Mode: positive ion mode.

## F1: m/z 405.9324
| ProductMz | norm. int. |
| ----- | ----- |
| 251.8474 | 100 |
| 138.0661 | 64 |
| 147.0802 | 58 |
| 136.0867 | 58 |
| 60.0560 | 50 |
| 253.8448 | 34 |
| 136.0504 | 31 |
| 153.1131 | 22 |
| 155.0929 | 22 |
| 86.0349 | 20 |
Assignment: Fragments with one fitting formula: 155.0929 C6H11N4O+, 153.1131 C7H13N4+, 138.0661 C6H8N3O+, 136.0867 C7H10N3+. Retention 243 s.

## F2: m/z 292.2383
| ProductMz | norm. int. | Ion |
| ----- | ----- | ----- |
| 292.2375 | 100 | C17H30N3O+ precursor |
| 274.2274 | 20 | C17H28N3+ |
| 84.0556 | 11 | C3H6N3+ |
| 110.0711 | 9 | C5H8N3+ |
| 124.0867 | 5 | C6H10N3+ |
| 60.0560 | 5 |  |
| 84.0807 | 4 | C5H10N+ |
| 81.0699 | 4 | C6H9+ |
| 125.0944 | 4 |  |
| 93.0697 | 4 | C7H9+ |
Assignment: Ion formula probably C17H30N3O+. This scan alone may not settle the call. (p = 0.57). Retention 252 s.

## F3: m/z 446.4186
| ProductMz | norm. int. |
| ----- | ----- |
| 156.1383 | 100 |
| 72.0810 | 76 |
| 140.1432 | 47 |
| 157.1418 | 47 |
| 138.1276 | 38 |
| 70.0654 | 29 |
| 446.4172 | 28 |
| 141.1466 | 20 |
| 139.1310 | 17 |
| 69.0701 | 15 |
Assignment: Tentatively CC(C)=CCNCCCCN(CC=C(C)C)CC1C(C)=CCC2C(C)(C)C(O)CCC12C (C29H52N2O, [M+H]+). What was isolated is the M+1 isotope of that ion. (p = 0.51). Retention 272 s.

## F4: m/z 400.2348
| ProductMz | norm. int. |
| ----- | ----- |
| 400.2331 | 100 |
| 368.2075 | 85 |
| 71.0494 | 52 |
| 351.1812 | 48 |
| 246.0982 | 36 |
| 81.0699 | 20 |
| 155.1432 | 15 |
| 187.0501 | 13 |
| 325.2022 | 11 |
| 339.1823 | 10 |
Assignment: Mass differences fit CH4O to 368.2075, C2H5NO2 to 325.2022. Fragments with one fitting formula: 155.1432 C10H19O+, 81.0699 C6H9+, 71.0494 C4H7O+. Retention 273 s.

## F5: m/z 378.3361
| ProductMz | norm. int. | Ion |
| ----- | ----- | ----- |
| 378.3363 | 100 | C24H44NO2+ precursor |
| 84.0808 | 29 | C5H10N+ |
| 156.1381 | 10 | C9H18NO+ |
| 72.0810 | 10 | C4H10N+ |
| 360.3004 | 6 |  |
| 324.2525 | 5 |  |
| 81.0700 | 5 | C6H9+ |
| 157.1417 | 4 |  |
| 360.2282 | 4 |  |
| 95.0854 | 3 | C7H11+ |
Assignment: Ion formula probably C24H44NO2+. (p = 0.86). Retention 275 s.
Chance of each structure for C24H43NO2 [M+H]+: CC(NCCCO)C1CCC2C3CCC4CC(O)CCC4(C)C3CCC12C (8%); CC(C)CCNC1CC2(C)C(CCC3C4CCC(O)C4(C)CCC32)CC1O (3%); not listed (89%)

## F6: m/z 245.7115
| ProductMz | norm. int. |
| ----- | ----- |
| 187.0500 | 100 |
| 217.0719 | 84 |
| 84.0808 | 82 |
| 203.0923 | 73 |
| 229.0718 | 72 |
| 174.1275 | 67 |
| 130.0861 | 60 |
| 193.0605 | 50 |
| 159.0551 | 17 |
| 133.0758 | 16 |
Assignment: No annotation. Retention 280 s.

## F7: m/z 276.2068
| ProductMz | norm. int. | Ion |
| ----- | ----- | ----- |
| 60.0560 | 100 |  |
| 276.2071 | 33 | C16H26N3O+ precursor |
| 131.0854 | 16 | C10H11+ |
| 149.0960 | 15 | C10H13O+ (piece *CC=C(C)Cc1cc(C)co1) |
| 95.0491 | 13 | C6H7O+ (piece *Cc1cc(C)co1) |
| 121.1010 | 7 | C9H13+ |
Assignment: Likely CC(=CCNC(=N)N)CCC=C(C)Cc1cc(C)co1 (C16H25N3O, [M+H]+). Likely class: Prenol lipids. (p = 0.80). Retention 290 s.
Chance of each structure for C16H25N3O [M+H]+: CC(=CCNC(=N)N)CCC=C(C)Cc1cc(C)co1 (80%); not listed (20%)

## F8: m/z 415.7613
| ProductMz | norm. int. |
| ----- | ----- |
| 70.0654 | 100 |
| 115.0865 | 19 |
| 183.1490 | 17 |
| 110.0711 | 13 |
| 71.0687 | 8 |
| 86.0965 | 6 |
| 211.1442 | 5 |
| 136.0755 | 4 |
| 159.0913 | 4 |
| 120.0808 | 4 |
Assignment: Fragments with one fitting formula: 115.0865 C5H11N2O+, 110.0711 C5H8N3+, 86.0965 C5H12N+, 70.0654 C4H8N+. Possible markers: 70.0654 (proline immonium). Retention 294 s.

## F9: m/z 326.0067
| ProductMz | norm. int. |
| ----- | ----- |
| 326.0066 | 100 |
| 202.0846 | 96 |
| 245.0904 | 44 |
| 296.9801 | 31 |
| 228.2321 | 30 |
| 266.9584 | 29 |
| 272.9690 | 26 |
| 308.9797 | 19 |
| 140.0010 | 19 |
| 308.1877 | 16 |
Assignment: Mass differences fit NH3 to 308.9797. Retention 298 s.

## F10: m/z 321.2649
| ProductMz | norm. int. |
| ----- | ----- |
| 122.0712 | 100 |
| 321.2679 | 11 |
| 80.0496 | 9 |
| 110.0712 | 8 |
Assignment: Tentative formulas, best first: C18H33N4O+ (95% of fragment height). The first would be C18H32N4O as [M+H]+. Assuming C18H33N4O+: fragments: 122.0712 C6H8N3+, 110.0712 C5H8N3+, 80.0496 C5H6N+. Retention 312 s.

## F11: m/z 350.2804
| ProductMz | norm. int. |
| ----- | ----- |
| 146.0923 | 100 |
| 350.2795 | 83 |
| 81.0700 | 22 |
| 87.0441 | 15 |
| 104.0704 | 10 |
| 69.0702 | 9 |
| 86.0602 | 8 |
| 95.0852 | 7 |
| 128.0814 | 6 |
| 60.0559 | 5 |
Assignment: Fragments with one fitting formula: 146.0923 C5H12N3O2+, 128.0814 C5H10N3O+, 104.0704 C4H10NO2+, 95.0852 C7H11+, 87.0441 C4H7O2+, 86.0602 C4H8NO+, 81.0700 C6H9+, 69.0702 C5H9+. Tentative formulas, best first: C20H36N3O2+ (83% of fragment height). Retention 326 s.

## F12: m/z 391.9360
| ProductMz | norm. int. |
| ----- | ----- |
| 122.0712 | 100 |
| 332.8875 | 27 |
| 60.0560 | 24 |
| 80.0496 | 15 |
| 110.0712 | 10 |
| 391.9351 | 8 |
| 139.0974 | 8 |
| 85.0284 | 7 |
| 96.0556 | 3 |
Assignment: Fragments with one fitting formula: 139.0974 C6H11N4+, 122.0712 C6H8N3+, 110.0712 C5H8N3+, 85.0284 C4H5O2+, 80.0496 C5H6N+. Retention 326 s.

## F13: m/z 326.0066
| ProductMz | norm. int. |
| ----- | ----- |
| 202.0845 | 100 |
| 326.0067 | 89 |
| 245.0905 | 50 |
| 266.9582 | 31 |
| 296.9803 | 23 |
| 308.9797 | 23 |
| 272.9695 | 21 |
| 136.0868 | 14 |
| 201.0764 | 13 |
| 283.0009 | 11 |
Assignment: Mass differences fit NH3 to 308.9797, HNCO to 283.0009. Retention 346 s.

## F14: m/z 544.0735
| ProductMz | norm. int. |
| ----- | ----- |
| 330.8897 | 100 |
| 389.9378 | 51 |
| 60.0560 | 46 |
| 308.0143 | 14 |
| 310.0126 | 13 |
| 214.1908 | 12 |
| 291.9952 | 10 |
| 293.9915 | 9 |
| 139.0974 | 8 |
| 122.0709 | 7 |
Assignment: Fragments with one fitting formula: 139.0974 C6H11N4+, 122.0709 C6H8N3+. Retention 361 s.

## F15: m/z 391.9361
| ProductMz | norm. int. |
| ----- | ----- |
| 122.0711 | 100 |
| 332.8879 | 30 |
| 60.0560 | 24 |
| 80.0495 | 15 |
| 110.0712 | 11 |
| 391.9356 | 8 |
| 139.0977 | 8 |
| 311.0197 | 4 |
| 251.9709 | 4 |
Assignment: Fragments with one fitting formula: 139.0977 C6H11N4+, 122.0711 C6H8N3+, 110.0712 C5H8N3+, 80.0495 C5H6N+. Retention 362 s.

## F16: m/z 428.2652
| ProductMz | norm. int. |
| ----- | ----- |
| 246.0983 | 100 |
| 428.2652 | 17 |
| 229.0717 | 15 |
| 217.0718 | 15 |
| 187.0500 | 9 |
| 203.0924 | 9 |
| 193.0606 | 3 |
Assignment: No confident match or formula. Retention 380 s.

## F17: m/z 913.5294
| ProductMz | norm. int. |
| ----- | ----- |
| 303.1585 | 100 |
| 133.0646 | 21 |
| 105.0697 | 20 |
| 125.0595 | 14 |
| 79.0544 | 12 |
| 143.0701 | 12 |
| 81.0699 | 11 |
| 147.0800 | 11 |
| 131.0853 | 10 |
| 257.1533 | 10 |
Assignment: Fragments with one fitting formula: 143.0701 C7H11O3+, 131.0853 C10H11+, 125.0595 C7H9O2+, 105.0697 C8H9+, 81.0699 C6H9+, 79.0544 C6H7+. Retention 398 s.

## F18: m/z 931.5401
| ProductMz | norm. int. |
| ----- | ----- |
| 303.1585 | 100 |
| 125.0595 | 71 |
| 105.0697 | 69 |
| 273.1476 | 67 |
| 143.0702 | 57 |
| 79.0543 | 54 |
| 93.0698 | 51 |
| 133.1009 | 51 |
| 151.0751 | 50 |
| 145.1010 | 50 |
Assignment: Fragments with one fitting formula: 151.0751 C9H11O2+, 145.1010 C11H13+, 143.0702 C7H11O3+, 133.1009 C10H13+, 125.0595 C7H9O2+, 105.0697 C8H9+, 93.0698 C7H9+, 79.0543 C6H7+. Retention 399 s.

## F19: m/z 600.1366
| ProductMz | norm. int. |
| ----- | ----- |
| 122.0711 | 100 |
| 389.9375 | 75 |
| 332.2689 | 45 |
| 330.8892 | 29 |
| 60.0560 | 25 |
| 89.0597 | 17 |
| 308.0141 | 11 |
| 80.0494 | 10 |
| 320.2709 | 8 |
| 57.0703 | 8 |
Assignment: Fragments with one fitting formula: 122.0711 C6H8N3+, 89.0597 C4H9O2+, 80.0494 C5H6N+, 57.0703 C4H9+. Possible markers: 89.0597 (polyethylene glycol unit). Retention 422 s.

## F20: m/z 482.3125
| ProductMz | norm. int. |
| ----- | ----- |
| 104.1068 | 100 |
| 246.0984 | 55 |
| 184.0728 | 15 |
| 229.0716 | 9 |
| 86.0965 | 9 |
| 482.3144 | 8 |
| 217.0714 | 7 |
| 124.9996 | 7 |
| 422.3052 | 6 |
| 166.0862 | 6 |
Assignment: Fragments with one fitting formula: 166.0862 C9H12NO2+, 104.1068 C5H14NO+, 86.0965 C5H12N+. Possible markers: 104.1068 (choline). Retention 433 s.

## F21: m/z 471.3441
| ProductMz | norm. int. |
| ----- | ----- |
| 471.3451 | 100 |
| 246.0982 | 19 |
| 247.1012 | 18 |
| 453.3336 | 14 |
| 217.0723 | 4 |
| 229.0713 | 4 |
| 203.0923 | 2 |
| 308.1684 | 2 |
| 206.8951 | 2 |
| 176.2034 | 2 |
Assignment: Ion formula probably C28H48NaO4+. This ion alone may not settle the call. Retention 438 s.

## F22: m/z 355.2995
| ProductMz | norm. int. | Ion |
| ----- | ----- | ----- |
| 91.0576 | 100 |  |
| 165.0910 | 60 |  |
| 81.0699 | 59 | C6H9+ |
| 205.1215 | 49 |  |
| 243.2107 | 46 | C18H27+ |
| 93.0695 | 44 | C7H9+ |
| 297.1840 | 44 |  |
| 95.0854 | 43 | C7H11+ |
| 119.0853 | 43 | C9H11+ |
| 107.0853 | 41 | C8H11+ |
Assignment: Ion formula C25H39O+; adduct and structure open. This scan alone may not settle the call. (p = 0.92). Retention 453 s.
Chance of each structure for C25H42O3 [M+H-2H2O]+: CC(=O)CCC(C)C1CCC2C3C(O)CC4CC(O)CCC4(C)C3CCC12C (6%); CC(=O)CCC(C)C1CCC2C3CCC4CC(O)CCC4(C)C3CC(O)C12C (in silico) (6%); CC(CO)CCC1CC2C(CC3C2CCC2C3CCC3CC(O)CCC32C)O1 (5%); CC(=O)CCC(C)C1CCC2C3CC(O)C4CC(O)CCC4(C)C3CCC12C (3%); not listed (80%)

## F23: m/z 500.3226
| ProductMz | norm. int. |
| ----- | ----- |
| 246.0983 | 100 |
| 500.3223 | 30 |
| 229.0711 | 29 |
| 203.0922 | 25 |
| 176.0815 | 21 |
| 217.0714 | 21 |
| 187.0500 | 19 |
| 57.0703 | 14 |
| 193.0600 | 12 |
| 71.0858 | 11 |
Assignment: Fragments with one fitting formula: 71.0858 C5H11+, 57.0703 C4H9+. Retention 471 s.

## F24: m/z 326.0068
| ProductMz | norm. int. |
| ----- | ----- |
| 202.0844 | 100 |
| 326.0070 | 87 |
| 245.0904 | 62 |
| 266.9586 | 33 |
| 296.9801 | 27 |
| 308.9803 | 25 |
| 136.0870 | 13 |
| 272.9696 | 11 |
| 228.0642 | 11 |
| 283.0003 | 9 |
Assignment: Mass differences fit NH3 to 308.9803. Retention 472 s.

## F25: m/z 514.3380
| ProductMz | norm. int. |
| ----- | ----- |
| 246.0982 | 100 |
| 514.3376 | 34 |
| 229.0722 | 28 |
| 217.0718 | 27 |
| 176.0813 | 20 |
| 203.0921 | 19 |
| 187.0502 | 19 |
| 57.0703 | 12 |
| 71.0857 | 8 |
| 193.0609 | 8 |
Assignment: Fragments with one fitting formula: 71.0857 C5H11+, 57.0703 C4H9+. Retention 493 s.

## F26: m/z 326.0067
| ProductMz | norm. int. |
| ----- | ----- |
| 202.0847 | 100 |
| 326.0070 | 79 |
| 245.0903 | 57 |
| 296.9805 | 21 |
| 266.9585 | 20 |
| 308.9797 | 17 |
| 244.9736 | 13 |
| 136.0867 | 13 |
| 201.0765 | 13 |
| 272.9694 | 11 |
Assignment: Mass differences fit NH3 to 308.9797. Retention 495 s.

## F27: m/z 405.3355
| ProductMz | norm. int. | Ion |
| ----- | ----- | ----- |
| 405.3365 | 100 | C26H45O3+ precursor |
| 151.1115 | 90 | C10H15O+ |
| 64.9777 | 32 |  |
| 200.9517 | 17 |  |
| 123.0802 | 16 | C8H11O+ |
| 95.0855 | 7 | C7H11+ |
| 387.3248 | 7 | C26H43O2+ |
| 81.0697 | 6 | C6H9+ |
| 71.0495 | 5 | C4H7O+ |
| 349.2708 | 5 |  |
Assignment: Ion formula probably C26H45O3+. (p = 0.80). Retention 496 s.

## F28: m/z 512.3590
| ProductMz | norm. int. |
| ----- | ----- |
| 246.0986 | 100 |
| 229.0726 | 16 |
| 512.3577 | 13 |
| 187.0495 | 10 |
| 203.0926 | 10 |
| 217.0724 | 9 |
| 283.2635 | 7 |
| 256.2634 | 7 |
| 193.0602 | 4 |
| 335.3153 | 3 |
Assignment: Not annotated. Retention 506 s.

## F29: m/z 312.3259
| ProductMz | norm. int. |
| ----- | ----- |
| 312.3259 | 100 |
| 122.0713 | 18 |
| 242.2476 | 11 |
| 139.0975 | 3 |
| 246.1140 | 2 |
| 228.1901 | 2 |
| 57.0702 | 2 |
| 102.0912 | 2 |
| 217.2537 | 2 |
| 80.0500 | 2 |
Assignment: Ion formula probably C20H42NO+. Retention 511 s.

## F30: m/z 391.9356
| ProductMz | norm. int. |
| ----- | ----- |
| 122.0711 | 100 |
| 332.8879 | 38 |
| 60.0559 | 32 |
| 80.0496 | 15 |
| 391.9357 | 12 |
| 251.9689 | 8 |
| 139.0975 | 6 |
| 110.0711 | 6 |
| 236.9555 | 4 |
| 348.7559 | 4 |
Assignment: Fragments with one fitting formula: 139.0975 C6H11N4+, 122.0711 C6H8N3+, 110.0711 C5H8N3+, 80.0496 C5H6N+. Retention 533 s.

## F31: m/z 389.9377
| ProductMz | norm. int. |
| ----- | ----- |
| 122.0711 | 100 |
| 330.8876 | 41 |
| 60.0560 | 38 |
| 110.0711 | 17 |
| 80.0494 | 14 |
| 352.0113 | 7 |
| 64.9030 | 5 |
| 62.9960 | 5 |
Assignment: Fragments with one fitting formula: 122.0711 C6H8N3+, 110.0711 C5H8N3+, 80.0494 C5H6N+. Possible markers: 110.0711 (histidine immonium). Retention 543 s.

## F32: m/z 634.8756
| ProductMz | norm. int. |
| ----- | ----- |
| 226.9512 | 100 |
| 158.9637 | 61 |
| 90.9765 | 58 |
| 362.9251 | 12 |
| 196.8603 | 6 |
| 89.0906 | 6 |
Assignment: Likely inorganic or metal-containing ion. (p = 0.80). Retention 607 s.

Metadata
Source given for the study: environmental samples
Acquired on: Q Exactive
Sample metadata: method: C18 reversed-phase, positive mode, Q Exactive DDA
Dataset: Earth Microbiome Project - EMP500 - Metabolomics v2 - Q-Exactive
